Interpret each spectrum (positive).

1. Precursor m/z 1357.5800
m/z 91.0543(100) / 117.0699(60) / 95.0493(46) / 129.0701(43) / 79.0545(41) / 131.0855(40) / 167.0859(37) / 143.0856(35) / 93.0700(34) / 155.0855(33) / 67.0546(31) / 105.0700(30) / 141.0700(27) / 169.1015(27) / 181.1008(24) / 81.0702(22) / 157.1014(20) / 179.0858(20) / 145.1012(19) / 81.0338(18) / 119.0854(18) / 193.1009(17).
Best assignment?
Low-mass fragments fit 169.1015 C13H13+, 157.1014 C12H13+, 155.0855 C12H11+, 145.1012 C11H13+, 143.0856 C11H11+, 141.0700 C11H9+, 131.0855 C10H11+, 129.0701 C10H9+, 119.0854 C9H11+, 117.0699 C9H9+, 105.0700 C8H9+, 95.0493 C6H7O+, 93.0700 C7H9+, 91.0543 C7H7+, 81.0702 C6H9+, 81.0338 C5H5O+, 79.0545 C6H7+, 67.0546 C5H7+. It comes off at 4.0 min.

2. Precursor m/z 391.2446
m/z 391.2460(100) <C21H36NaO5+ (precursor)> / 149.0234(23) <C8H5O3+> / 163.0754(18) <C10H11O2+> / 105.0336(12) <C7H5O+> / 71.0858(6) <C5H11+> / 149.0596(5) <C9H9O2+> / 57.0704(4) <C4H9+> / 95.0857(4) <C7H11+> / 93.0700(4) <C7H9+> / 81.0700(4) <C6H9+> / 195.0652(3) <C10H11O4+ (loss of C11H25NaO)> / 59.0496(3) <C3H7O+> / 109.1013(3) <C8H13+> / 69.0702(3) <C5H9+> / 107.0855(3) <C8H11+> / 125.0963(3) / 121.1013(3) / 99.0805(2) <C6H11O+> / 150.0266(2) / 167.0345(2) <C8H7O4+> / 165.0550(2) <C9H9O3+> / 133.1014(2) <C10H13+>.
Which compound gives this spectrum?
Likely formula C21H36O5 ([M+Na]+, ion C21H36NaO5+). This scan alone may not settle the call. It comes off at 4.0 min.

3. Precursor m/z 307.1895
m/z 123.0804(100) / 151.0754(48) <C9H11O2+ (loss of C9H16O2)> / 192.1382(48) / 165.0911(36) <C10H13O2+ (loss of C8H14O2)> / 105.0699(31) <C8H9+> / 289.1795(30) <C18H25O3+ (loss of H2O)> / 95.0856(24) <C7H11+> / 81.0701(22) <C6H9+> / 71.0859(18) <C5H11+> / 290.2116(18) / 141.0910(15) <C8H13O2+ (loss of C10H14O2)> / 191.1066(13) <C12H15O2+ (loss of C6H12O2)> / 99.0805(13) <C6H11O+> / 307.1895(13) <C18H27O4+ (precursor)> / 187.0965(12) <C9H15O4+ (loss of C9H12)> / 79.0544(12) <C6H7+> / 164.1069(12) / 107.0855(10) <C8H11+> / 153.0911(8) <C9H13O2+ (loss of C9H14O2)> / 124.0838(8) / 121.1012(8) / 205.1222(7) <C13H17O2+ (loss of C5H10O2)>.
Annotation?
Composition C18H27O4+; not identified further. This scan alone may not settle the call. It comes off at 4.0 min.

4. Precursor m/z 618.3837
m/z 227.1280(100) <C12H19O4+> / 125.0962(56) / 189.1122(43) <C9H17O4+> / 413.2534(36) <C22H37O7+> / 97.1013(34) <C7H13+> / 107.0856(27) <C8H11+> / 89.0598(24) <C4H9O2+> / 81.0701(23) <C6H9+> / 59.0497(22) <C3H7O+> / 95.0854(22) <C7H11+> / 83.0857(22) <C6H11+> / 123.1167(21) <C9H15+> / 397.2220(21) <C21H33O7+> / 109.1013(19) <C8H13+> / 67.0547(19) <C5H7+> / 415.2331(18) <C21H35O8+> / 93.0700(17) <C7H9+> / 133.0860(15) <C6H13O3+> / 583.3461(15) <C31H51O10+ (loss of H2O + NH3)> / 133.1014(14) <C10H13+> / 171.1015(14) <C9H15O3+> / 121.1012(13).
Identity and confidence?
Ion formula probably C31H56NO11+. It comes off at 3.9 min.

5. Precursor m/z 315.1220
m/z 149.0598(100) <C9H9O2+ (loss of C9H10O3)> / 105.0336(17) <C7H5O+ benzoyl> / 150.0631(10) / 81.0701(2) / 95.0856(2) / 279.2312(1) / 106.0369(1).
What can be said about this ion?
Likely Diethylene glycol dibenzoate, O=C(OCCOCCOC(=O)c1ccccc1)c1ccccc1 (C18H18O5, [M+H]+). It comes off at 4.0 min.
Candidates for C18H18O5 [M+H]+, with the chance of each: Diethylene glycol dibenzoate, O=C(OCCOCCOC(=O)c1ccccc1)c1ccccc1 (0.84) | none of these (0.16)

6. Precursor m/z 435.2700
m/z 435.2746(100) <C23H40NaO6+ (precursor)> / 169.0478(27) <C6H10NaO4+> / 95.0856(14) <C7H11+> / 81.0701(13) <C6H9+> / 197.1172(13) <C11H17O3+> / 156.0393(12) / 151.0392(12) <C8H7O3+> / 93.0699(12) <C7H9+> / 141.0546(11) <C7H9O3+> / 109.1010(11) <C8H13+> / 107.0854(10) <C8H11+> / 229.0718(10) <C10H13O6+> / 125.0963(10) / 121.1012(9) / 99.0440(8) <C5H7O2+> / 71.0859(8) <C5H11+> / 99.0803(8) <C6H11O+> / 109.0651(8) <C7H9O+> / 79.0545(8) <C6H7+> / 133.1012(8) <C10H13+> / 97.0651(7) <C6H9O+> / 149.0597(7) <C9H9O2+>.
Best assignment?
Ion formula probably C23H40NaO6+. This ion alone may not settle the call. It comes off at 4.0 min.

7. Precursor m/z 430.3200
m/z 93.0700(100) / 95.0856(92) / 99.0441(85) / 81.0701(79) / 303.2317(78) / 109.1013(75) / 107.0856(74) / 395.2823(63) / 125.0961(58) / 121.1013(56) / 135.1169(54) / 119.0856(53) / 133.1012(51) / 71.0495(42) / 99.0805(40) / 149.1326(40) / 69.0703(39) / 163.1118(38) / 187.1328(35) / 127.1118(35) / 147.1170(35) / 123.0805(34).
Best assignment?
Neutral losses: H2O + NH3 to 395.2823. Low-mass fragments fit 163.1118 C11H15O+, 149.1326 C11H17+, 147.1170 C11H15+, 135.1169 C10H15+, 133.1012 C10H13+, 127.1118 C8H15O+, 119.0856 C9H11+, 109.1013 C8H13+, 107.0856 C8H11+, 95.0856 C7H11+, 93.0700 C7H9+, 81.0701 C6H9+, 71.0495 C4H7O+, 69.0703 C5H9+. It comes off at 4.0 min.

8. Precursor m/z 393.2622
m/z 393.2629(100) <C23H37O5+ (precursor)> / 163.0755(25) <C10H11O2+> / 105.0336(17) <C7H5O+> / 123.0417(11) / 233.0786(11) / 95.0855(8) <C7H11+> / 125.0961(7) / 81.0700(7) <C6H9+> / 107.0856(6) <C8H11+> / 93.0699(6) <C7H9+> / 243.0900(6) / 195.0650(6) <C10H11O4+ (loss of C13H26O)> / 127.1117(6) <C8H15O+> / 149.0236(6) <C8H5O3+> / 109.1012(5) <C8H13+> / 99.0440(5) <C5H7O2+> / 89.0598(5) / 71.0860(5) <C5H11+> / 69.0702(5) <C5H9+> / 121.1013(5) / 229.0749(4) / 99.0804(4) <C6H11O+>.
Best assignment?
Ion formula probably C23H37O5+. This scan alone may not settle the call. It comes off at 4.0 min.

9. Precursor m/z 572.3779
m/z 313.2731(100) <C19H37O3+> / 59.0496(42) <C3H7O+> / 109.1013(31) <C8H13+> / 155.0104(25) / 125.0962(25) / 95.0856(21) <C7H11+> / 57.0704(18) <C4H9+> / 127.1118(18) <C8H15O+> / 107.0855(18) <C8H11+> / 71.0859(17) <C5H11+> / 81.0701(16) <C6H9+> / 123.0804(15) / 83.0857(13) <C6H11+> / 89.0598(13) <C4H9O2+> / 143.1066(13) <C8H15O2+> / 209.1535(12) <C13H21O2+> / 71.0495(12) <C4H7O+> / 93.0700(11) <C7H9+> / 97.1012(11) <C7H13+> / 151.1117(11) <C10H15O+> / 99.0440(11) <C5H7O2+> / 133.1011(11) <C10H13+>.
Best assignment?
Ion formula probably C30H54NO9+. This ion alone may not settle the call. It comes off at 4.0 min.

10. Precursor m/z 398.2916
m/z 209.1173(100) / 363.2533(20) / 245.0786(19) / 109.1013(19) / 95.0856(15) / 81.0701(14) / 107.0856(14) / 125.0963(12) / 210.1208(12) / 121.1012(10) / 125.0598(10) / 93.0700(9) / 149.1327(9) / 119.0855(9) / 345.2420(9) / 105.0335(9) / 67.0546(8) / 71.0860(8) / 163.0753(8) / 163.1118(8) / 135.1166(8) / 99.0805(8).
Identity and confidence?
Neutral losses: H2O + NH3 to 363.2533. Low-mass fragments fit 149.1327 C11H17+, 135.1166 C10H15+, 119.0855 C9H11+, 109.1013 C8H13+, 107.0856 C8H11+, 95.0856 C7H11+, 93.0700 C7H9+, 81.0701 C6H9+, 71.0860 C5H11+, 67.0546 C5H7+. Tentative formulas, best first: C22H40NO5+ 0.30. It comes off at 4.0 min.

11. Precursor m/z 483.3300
m/z 447.3085(100) <C27H43O5+ (loss of 2 H2O)> / 465.3211(91) <C27H45O6+ (loss of H2O)> / 123.0804(89) / 125.0961(68) / 429.3004(64) <C27H41O4+ (loss of 3 H2O)> / 95.0856(51) <C7H11+> / 97.1012(38) <C7H13+> / 107.0855(38) <C8H11+> / 81.0701(37) <C6H9+> / 93.0700(35) <C7H9+> / 448.3127(35) / 466.3246(31) / 401.3047(31) <C26H41O3+ (loss of CH6O4)> / 180.9895(28) / 189.1119(25) <C9H17O4+> / 109.1012(25) <C8H13+> / 430.3042(25) / 83.0856(23) <C6H11+> / 67.0546(22) <C5H7+> / 121.1012(21) / 99.0440(20) <C5H7O2+> / 55.0548(19) <C4H7+>.
What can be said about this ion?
Ion formula probably C27H47O7+. This scan alone may not settle the call. It comes off at 4.0 min.

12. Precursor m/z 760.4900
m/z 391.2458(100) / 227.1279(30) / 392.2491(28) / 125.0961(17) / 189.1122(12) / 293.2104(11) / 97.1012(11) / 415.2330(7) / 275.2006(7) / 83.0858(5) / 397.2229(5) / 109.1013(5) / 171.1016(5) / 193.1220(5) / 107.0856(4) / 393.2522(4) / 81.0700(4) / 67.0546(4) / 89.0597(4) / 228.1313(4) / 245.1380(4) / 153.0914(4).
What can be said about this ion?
Low-mass fragments fit 97.1012 C7H13+, 83.0858 C6H11+. It comes off at 4.0 min.

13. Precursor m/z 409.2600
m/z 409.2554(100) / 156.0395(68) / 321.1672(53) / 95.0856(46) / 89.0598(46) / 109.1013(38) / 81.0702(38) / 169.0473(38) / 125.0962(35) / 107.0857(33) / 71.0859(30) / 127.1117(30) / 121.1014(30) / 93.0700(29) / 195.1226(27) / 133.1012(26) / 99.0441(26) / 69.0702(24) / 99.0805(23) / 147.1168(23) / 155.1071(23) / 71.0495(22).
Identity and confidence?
Low-mass fragments fit 155.1071 C9H15O2+, 147.1168 C11H15+, 133.1012 C10H13+, 109.1013 C8H13+, 107.0857 C8H11+, 99.0805 C6H11O+, 95.0856 C7H11+, 93.0700 C7H9+, 89.0598 C4H9O2+, 81.0702 C6H9+, 71.0859 C5H11+, 71.0495 C4H7O+, 69.0702 C5H9+. It comes off at 4.0 min.

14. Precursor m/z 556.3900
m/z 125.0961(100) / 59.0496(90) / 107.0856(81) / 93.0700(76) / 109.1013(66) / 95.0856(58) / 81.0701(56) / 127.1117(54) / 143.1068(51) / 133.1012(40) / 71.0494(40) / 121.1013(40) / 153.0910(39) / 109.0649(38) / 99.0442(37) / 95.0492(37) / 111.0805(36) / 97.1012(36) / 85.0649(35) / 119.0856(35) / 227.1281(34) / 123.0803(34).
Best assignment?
Low-mass fragments fit 143.1068 C8H15O2+, 133.1012 C10H13+, 119.0856 C9H11+, 109.1013 C8H13+, 109.0649 C7H9O+, 107.0856 C8H11+, 99.0442 C5H7O2+, 97.1012 C7H13+, 95.0856 C7H11+, 93.0700 C7H9+, 85.0649 C5H9O+, 81.0701 C6H9+, 71.0494 C4H7O+, 59.0496 C3H7O+. Tentative formulas, best first: C36H50N3O2+ 0.10. It comes off at 4.0 min.

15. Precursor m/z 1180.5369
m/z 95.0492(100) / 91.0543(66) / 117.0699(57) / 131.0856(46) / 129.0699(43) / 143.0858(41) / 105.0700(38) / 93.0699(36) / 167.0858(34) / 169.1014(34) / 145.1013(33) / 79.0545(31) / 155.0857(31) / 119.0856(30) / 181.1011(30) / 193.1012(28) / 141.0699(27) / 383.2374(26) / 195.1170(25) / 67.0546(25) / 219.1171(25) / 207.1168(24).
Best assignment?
Low-mass fragments fit 169.1014 C13H13+, 155.0857 C12H11+, 145.1013 C11H13+, 143.0858 C11H11+, 141.0699 C11H9+, 131.0856 C10H11+, 129.0699 C10H9+, 119.0856 C9H11+, 117.0699 C9H9+, 105.0700 C8H9+, 93.0699 C7H9+, 91.0543 C7H7+, 79.0545 C6H7+, 67.0546 C5H7+. It comes off at 3.9 min.

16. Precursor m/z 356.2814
m/z 356.2801(100) <C20H38NO4+ (precursor)> / 95.0856(67) <C7H11+> / 81.0701(60) <C6H9+> / 128.1434(55) <C8H18N+> / 296.2579(48) <C18H34NO2+ (loss of C2H4O2)> / 109.1012(47) <C8H13+> / 142.1591(39) <C9H20N+> / 121.1012(37) / 67.0546(34) <C5H7+> / 93.0700(33) <C7H9+> / 140.1070(32) <C8H14NO+> / 107.0856(28) <C8H11+> / 69.0702(28) <C5H9+> / 83.0857(27) <C6H11+> / 57.0704(24) <C4H9+> / 183.1379(24) <C11H19O2+ (loss of C9H19NO2)> / 135.1169(24) <C10H15+> / 133.1012(22) <C10H13+> / 151.1119(21) <C10H15O+> / 123.1169(21) <C9H15+> / 261.2213(20) <C18H29O+ (loss of C2H9NO3)> / 321.2423(20) <C20H33O3+ (loss of H2O + NH3)>.
What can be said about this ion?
Ion formula probably C20H38NO4+. It comes off at 4.0 min.

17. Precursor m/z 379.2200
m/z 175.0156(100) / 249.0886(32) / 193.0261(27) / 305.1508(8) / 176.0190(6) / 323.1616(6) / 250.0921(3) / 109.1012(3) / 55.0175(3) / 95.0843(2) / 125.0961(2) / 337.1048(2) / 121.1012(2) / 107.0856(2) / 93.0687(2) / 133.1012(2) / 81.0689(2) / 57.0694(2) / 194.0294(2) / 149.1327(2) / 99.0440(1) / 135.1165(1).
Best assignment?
Unknown. It comes off at 4.0 min.

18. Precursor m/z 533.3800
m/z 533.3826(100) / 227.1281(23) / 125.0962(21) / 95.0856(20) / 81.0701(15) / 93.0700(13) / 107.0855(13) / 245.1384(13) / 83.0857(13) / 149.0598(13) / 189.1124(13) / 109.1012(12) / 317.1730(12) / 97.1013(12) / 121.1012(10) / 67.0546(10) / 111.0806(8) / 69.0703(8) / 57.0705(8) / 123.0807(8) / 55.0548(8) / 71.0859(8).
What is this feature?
Low-mass fragments fit 111.0806 C7H11O+, 109.1012 C8H13+, 107.0855 C8H11+, 97.1013 C7H13+, 95.0856 C7H11+, 93.0700 C7H9+, 83.0857 C6H11+, 81.0701 C6H9+, 71.0859 C5H11+, 69.0703 C5H9+, 67.0546 C5H7+, 57.0705 C4H9+, 55.0548 C4H7+. Tentative formulas, best first: C27H53N2O8+ 0.22. It comes off at 4.0 min.

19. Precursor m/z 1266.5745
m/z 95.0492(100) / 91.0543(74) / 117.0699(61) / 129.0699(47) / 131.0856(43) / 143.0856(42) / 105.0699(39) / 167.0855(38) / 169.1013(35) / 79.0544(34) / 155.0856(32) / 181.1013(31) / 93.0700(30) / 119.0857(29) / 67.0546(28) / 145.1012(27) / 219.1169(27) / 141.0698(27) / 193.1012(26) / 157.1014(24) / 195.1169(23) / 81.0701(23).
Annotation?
Low-mass fragments fit 169.1013 C13H13+, 157.1014 C12H13+, 155.0856 C12H11+, 145.1012 C11H13+, 143.0856 C11H11+, 141.0698 C11H9+, 131.0856 C10H11+, 129.0699 C10H9+, 119.0857 C9H11+, 117.0699 C9H9+, 105.0699 C8H9+, 95.0492 C6H7O+, 93.0700 C7H9+, 91.0543 C7H7+, 81.0701 C6H9+, 79.0544 C6H7+, 67.0546 C5H7+. It comes off at 4.0 min.

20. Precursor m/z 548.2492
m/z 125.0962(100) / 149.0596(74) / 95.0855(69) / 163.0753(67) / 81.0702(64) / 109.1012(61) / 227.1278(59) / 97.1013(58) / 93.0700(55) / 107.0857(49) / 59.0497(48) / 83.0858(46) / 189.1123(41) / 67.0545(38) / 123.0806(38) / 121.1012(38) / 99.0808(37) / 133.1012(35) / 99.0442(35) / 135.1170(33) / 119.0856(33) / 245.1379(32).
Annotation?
Tentative formulas, best first: C28H38NO10+ 0.62. The first would be C28H34O10 as [M+NH4]+. Assuming C28H38NO10+: peaks explained: 245.1379 C12H21O5+, 227.1278 C12H19O4+, 189.1123 C9H17O4+, 163.0753 C10H11O2+, 149.0596 C9H9O2+, 135.1170 C10H15+, 133.1012 C10H13+, 119.0856 C9H11+, 109.1012 C8H13+, 107.0857 C8H11+, 99.0808 C6H11O+, 99.0442 C5H7O2+, 97.1013 C7H13+, 95.0855 C7H11+, 93.0700 C7H9+, 83.0858 C6H11+, 81.0702 C6H9+, 67.0545 C5H7+, 59.0497 C3H7O+. It comes off at 4.0 min.

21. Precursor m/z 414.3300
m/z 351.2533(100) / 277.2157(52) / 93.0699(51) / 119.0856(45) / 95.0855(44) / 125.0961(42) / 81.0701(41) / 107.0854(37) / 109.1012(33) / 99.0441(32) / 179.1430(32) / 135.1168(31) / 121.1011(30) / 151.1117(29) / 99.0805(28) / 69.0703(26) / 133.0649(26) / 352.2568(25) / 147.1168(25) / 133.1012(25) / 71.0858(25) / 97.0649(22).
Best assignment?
Low-mass fragments fit 147.1168 C11H15+, 135.1168 C10H15+, 133.1012 C10H13+, 119.0856 C9H11+, 109.1012 C8H13+, 107.0854 C8H11+, 97.0649 C6H9O+, 95.0855 C7H11+, 93.0699 C7H9+, 81.0701 C6H9+, 71.0858 C5H11+, 69.0703 C5H9+. It comes off at 4.0 min.

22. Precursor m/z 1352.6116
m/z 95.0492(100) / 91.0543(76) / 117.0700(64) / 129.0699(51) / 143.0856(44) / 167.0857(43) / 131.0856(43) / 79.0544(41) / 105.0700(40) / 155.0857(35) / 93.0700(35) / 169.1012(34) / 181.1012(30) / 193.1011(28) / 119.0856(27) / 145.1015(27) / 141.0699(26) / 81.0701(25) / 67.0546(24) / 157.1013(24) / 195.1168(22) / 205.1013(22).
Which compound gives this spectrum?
Low-mass fragments fit 169.1012 C13H13+, 157.1013 C12H13+, 155.0857 C12H11+, 145.1015 C11H13+, 143.0856 C11H11+, 141.0699 C11H9+, 131.0856 C10H11+, 129.0699 C10H9+, 119.0856 C9H11+, 117.0700 C9H9+, 105.0700 C8H9+, 95.0492 C6H7O+, 93.0700 C7H9+, 91.0543 C7H7+, 81.0701 C6H9+, 79.0544 C6H7+, 67.0546 C5H7+. It comes off at 4.0 min.

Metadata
Organism: Homo sapiens
MS platform: Q Exactive
Study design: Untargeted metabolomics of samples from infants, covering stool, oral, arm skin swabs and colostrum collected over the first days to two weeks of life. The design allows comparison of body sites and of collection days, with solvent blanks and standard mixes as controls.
Time: day 6
Material: arm skin swab
Extract: ethanol-water (9:1)
Method: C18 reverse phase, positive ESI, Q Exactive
Keywords: SEED, untargeted metabolomics, fecal
MassIVE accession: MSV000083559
